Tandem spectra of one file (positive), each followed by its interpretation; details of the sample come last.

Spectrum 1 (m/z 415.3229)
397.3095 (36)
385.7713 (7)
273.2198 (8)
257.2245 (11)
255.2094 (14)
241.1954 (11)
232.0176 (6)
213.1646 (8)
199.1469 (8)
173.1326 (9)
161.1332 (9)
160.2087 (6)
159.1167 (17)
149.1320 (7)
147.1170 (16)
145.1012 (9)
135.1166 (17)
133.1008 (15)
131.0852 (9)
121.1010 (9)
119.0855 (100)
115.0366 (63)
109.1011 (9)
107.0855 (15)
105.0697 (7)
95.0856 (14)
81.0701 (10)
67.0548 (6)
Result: Fragments with one fitting formula: 159.1167 C12H15+, 135.1166 C10H15+, 119.0855 C9H11+. tR 6.4 min.

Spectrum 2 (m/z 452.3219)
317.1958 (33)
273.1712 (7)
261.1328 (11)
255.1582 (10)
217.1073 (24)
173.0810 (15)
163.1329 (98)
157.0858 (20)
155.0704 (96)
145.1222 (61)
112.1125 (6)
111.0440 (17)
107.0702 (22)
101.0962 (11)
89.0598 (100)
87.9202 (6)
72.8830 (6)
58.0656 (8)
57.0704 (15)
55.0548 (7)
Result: [M+NH4]+ of C22H42O8, probably Bis[2-(2-butoxyethoxy)ethyl] hexandioate, CCCCOCCOCCOC(=O)CCCCC(=O)OCCOCCOCCCC. tR 6.4 min.
Possible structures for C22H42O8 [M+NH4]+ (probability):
  0.71 Bis[2-(2-butoxyethoxy)ethyl] hexandioate, CCCCOCCOCCOC(=O)CCCCC(=O)OCCOCCOCCCC
  0.03 bis[2-(2-butoxyethoxy)ethyl] 2-propylpropanedioate, CCCCOCCOCCOC(=O)C(CCC)C(=O)OCCOCCOCCCC
  0.26 none of these

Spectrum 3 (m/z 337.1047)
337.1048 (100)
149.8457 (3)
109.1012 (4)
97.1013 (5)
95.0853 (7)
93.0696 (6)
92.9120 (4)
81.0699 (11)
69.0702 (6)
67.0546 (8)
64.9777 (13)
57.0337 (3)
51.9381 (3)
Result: Tentative composition C18H18NaO5+. This scan alone may not settle the call. tR 6.5 min.

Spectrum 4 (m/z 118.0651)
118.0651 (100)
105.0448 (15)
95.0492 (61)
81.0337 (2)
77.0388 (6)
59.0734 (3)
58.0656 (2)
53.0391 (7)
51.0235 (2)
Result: Tentative composition C8H8N+. tR 6.5 min.

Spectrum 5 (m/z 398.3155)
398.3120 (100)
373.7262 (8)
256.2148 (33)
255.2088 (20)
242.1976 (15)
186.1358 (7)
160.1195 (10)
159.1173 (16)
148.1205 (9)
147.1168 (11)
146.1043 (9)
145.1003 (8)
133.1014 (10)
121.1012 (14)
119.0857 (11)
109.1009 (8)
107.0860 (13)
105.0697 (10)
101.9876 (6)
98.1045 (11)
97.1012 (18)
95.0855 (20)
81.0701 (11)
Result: Fragments with one fitting formula: 121.1012 C9H13+, 97.1012 C7H13+, 95.0855 C7H11+. tR 6.5 min.

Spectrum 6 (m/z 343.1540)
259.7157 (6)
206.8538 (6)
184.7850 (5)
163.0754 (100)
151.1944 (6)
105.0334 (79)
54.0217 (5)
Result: [M+H]+ of C20H22O5; probably Di(propylene glycol) dibenzoate, CC(COCC(C)OC(=O)c1ccccc1)OC(=O)c1ccccc1 or a near isomer. tR 6.6 min.
Possible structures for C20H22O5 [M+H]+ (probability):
  0.50 Di(propylene glycol) dibenzoate, CC(COCC(C)OC(=O)c1ccccc1)OC(=O)c1ccccc1
  0.14 3-(3-benzoyloxypropoxy)propyl benzoate, O=C(OCCCOCCCOC(=O)c1ccccc1)c1ccccc1
  0.12 2-(2-benzoyloxypropoxy)propyl benzoate, CC(COC(=O)c1ccccc1)OCC(C)OC(=O)c1ccccc1
  0.05 3-(2-benzoyloxypropoxy)propyl benzoate, CC(COCCCOC(=O)c1ccccc1)OC(=O)c1ccccc1
  0.19 none of these

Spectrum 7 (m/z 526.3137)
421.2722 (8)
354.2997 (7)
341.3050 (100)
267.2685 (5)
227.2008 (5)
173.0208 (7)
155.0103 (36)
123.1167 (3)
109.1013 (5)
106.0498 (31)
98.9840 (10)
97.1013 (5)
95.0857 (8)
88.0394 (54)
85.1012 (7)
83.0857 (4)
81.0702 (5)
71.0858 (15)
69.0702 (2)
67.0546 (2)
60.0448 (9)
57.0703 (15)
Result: A weak lead: LPS 18:0, C24H48NO9P, [M+H]+. tR 6.8 min.

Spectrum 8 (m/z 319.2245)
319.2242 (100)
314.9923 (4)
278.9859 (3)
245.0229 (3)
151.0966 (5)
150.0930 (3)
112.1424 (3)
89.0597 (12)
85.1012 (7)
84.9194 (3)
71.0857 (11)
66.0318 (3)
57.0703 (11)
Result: A weak lead: FA 18:2;O, C18H32O3, [M+Na]+. This ion alone may not settle the call. tR 6.8 min.

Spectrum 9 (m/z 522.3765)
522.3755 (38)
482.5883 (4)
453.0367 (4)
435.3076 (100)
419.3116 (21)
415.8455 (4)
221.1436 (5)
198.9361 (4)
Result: Tentative composition C28H53NNaO6+. tR 6.8 min.

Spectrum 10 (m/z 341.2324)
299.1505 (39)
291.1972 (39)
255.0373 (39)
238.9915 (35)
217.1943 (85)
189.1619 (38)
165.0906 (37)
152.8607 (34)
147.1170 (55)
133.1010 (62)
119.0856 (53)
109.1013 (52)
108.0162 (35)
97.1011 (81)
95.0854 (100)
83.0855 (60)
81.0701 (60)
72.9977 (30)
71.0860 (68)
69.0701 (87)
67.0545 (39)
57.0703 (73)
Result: Tentative composition C19H33O5+. tR 6.8 min.
Possible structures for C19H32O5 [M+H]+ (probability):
  0.31 1-(2-hydroxy-5-oxo-2H-furan-3-yl)tridecyl acetate, CCCCCCCCCCCCC(OC(C)=O)C1=CC(=O)OC1O
  0.04 CCCCCCCCCCCC(CC1=CC(=O)OC1O)C(=O)OC
  0.04 3-hydroxy-2-(hydroxymethyl)-4-tetradecanoyl-2H-furan-5-one, CCCCCCCCCCCCCC(=O)C1=C(O)C(CO)OC1=O
  0.03 CCCCCCCCCCCCC1C(=O)OC2(CO)CC(=O)OC12
  0.58 none of these

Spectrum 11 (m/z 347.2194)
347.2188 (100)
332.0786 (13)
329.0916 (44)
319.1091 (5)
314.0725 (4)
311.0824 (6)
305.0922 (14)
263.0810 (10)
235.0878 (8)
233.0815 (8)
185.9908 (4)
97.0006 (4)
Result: Tentative composition C19H32NaO4+. This scan alone may not settle the call. tR 6.9 min.

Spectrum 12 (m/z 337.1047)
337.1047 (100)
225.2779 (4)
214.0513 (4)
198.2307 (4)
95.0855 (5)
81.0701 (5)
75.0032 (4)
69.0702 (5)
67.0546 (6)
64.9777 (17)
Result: Tentative composition C18H18NaO5+. This scan alone may not settle the call. tR 6.9 min.

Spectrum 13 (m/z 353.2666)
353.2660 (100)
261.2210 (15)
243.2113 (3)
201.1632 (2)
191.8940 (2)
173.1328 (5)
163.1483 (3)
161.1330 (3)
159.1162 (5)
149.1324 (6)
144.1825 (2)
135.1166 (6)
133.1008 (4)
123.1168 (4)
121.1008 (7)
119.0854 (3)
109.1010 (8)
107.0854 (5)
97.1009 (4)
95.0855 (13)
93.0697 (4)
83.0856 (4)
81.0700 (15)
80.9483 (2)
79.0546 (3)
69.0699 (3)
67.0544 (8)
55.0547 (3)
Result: Fragments with one fitting formula: 109.1010 C8H13+, 95.0855 C7H11+, 81.0700 C6H9+. Candidate ion formulas, none certain: C19H38NaO4+ (92% of fragment height). tR 6.9 min.

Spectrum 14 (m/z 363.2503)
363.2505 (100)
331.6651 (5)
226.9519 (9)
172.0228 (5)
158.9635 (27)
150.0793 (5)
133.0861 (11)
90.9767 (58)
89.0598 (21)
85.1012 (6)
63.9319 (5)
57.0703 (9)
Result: Ion formula C20H36NaO4+; adduct and structure open. This scan alone may not settle the call. tR 6.9 min.

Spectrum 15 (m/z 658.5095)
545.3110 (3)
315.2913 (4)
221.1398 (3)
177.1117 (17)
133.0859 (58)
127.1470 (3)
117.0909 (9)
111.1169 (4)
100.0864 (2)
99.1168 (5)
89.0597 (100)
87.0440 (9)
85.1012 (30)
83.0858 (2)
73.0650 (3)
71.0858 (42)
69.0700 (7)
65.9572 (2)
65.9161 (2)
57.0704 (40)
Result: Tentatively C13-Alcohol-10-ethoxylate, CCCCCCCCCCCCCOCCOCCOCCOCCOCCOCCOCCOCCOCCOCCO or a related isomer (C33H68O11, [M+NH4]+). tR 7.0 min.
Possible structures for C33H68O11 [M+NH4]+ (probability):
  0.38 C13-Alcohol-10-ethoxylate, CCCCCCCCCCCCCOCCOCCOCCOCCOCCOCCOCCOCCOCCOCCO
  0.04 CC(C)CCCCCCCCCCOCCOCCOCCOCCOCCOCCOCCOCCOCCOCCO
  0.58 none of these

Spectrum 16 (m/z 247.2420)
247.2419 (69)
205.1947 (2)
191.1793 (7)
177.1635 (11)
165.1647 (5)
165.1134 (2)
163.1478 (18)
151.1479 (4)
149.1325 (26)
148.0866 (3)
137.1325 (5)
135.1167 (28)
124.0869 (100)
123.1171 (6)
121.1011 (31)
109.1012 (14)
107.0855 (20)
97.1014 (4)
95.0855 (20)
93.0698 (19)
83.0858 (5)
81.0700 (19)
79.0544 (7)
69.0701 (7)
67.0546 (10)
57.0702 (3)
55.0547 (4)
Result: Ion formula C18H31+; adduct and structure open. tR 7.0 min.
Possible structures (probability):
  0.16 octadeca-7,9,12-trien-6-ol, CCCCCC=CCC=CC=CC(O)CCCCC as [M+H-H2O]+
  0.08 octadeca-9,12,15-trien-8-ol, CCC=CCC=CCC=CC(O)CCCCCCC as [M+H-H2O]+
  0.06 octadeca-3,6,9,12-tetraene, CCC=CCC=CCC=CCC=CCCCCC as [M+H]+
  0.70 none of these

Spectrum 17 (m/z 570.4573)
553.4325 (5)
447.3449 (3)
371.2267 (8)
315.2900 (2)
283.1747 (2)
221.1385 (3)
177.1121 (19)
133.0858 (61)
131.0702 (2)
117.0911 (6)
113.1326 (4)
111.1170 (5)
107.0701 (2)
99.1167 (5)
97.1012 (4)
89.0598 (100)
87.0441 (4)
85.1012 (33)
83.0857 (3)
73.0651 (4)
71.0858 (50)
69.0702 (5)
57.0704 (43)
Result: Tentatively CCCCCCCCCCCCCOCCOCCOCCOCCOCCOCCOCCOCCO or a related isomer (C29H60O9, [M+NH4]+). tR 7.0 min.
Possible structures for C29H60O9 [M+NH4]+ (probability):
  0.41 CCCCCCCCCCCCCOCCOCCOCCOCCOCCOCCOCCOCCO
  0.10 CC(C)CCCCCCCCCCOCCOCCOCCOCCOCCOCCOCCOCCO
  0.49 none of these

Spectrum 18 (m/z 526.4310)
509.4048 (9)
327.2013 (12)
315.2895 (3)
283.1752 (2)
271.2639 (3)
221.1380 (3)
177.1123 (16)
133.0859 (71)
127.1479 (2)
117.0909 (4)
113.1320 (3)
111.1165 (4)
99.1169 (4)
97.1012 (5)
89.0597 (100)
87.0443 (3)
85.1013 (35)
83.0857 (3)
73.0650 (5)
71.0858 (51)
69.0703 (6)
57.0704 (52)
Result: Tentatively CCCCCCCCCCCCCOCCOCCOCCOCCOCCOCCOCCO or a related isomer (C27H56O8, [M+NH4]+). Likely class: Organooxygen compounds. tR 7.1 min.
Possible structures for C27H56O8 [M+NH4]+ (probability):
  0.69 CCCCCCCCCCCCCOCCOCCOCCOCCOCCOCCOCCO
  0.04 CC(C)CCCCCCCCCCOCCOCCOCCOCCOCCOCCOCCO
  0.27 none of these

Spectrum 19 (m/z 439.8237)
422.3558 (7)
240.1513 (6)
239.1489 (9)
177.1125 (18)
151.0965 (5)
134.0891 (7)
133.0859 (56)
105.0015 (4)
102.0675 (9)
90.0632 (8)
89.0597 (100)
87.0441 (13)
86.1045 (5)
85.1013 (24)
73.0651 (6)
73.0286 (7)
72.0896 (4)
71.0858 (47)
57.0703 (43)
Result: Fragments with one fitting formula: 133.0859 C6H13O3+, 89.0597 C4H9O2+, 71.0858 C5H11+. Often a marker: 133.0859 (polyethylene glycol unit), 89.0597 (polyethylene glycol unit); isomers are possible. tR 7.1 min.

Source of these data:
Mass spectrometer: Q Exactive
Run type: pooled QC
Method: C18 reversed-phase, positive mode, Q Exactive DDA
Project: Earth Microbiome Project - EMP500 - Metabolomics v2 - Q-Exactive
